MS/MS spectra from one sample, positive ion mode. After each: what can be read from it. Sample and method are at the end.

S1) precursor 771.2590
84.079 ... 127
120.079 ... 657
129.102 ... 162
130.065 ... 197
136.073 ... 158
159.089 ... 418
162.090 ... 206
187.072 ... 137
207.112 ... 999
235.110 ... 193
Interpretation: Small ions: 130.065 C9H8N+, 129.102 C6H13N2O+, 120.079 C8H10N+. No formula scored well. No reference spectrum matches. RT = 303 s

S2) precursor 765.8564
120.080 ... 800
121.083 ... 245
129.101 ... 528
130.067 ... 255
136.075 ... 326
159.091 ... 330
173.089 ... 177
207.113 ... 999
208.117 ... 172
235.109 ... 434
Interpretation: Small ions: 120.080 C8H10N+. No formula scored well. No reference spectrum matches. RT = 304 s

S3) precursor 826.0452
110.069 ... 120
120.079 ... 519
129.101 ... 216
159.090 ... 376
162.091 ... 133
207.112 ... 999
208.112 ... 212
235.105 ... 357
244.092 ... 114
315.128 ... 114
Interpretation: No formula scored well. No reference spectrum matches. RT = 305 s

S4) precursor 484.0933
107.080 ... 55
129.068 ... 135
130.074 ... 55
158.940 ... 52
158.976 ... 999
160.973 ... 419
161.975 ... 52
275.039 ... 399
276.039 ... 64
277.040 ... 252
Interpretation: Small ions: 129.068 C10H9+, 107.080 C3H11N2O2+. No formula scored well. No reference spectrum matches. RT = 314 s

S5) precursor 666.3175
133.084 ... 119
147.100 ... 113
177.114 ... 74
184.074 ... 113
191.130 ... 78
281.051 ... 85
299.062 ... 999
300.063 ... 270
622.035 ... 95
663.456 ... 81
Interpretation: Reads as siloxane background ion. (p = 0.95). RT = 443 s

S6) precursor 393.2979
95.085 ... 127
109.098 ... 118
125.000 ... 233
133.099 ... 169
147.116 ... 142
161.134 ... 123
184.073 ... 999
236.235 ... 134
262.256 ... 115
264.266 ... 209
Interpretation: Small ions: 147.116 C11H15+, 95.085 C7H11+. No formula scored well. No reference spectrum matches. RT = 457 s

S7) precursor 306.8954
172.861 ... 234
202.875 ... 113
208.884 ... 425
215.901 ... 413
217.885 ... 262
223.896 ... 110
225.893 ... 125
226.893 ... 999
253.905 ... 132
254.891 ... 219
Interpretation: Ion formula probably C5H5BrKN2O6+. RT = 745 s

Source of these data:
Sample origin: Homo sapiens
Acquired on: maXis
Sample: material: plasma
Data set: S aureus infection biomarkers
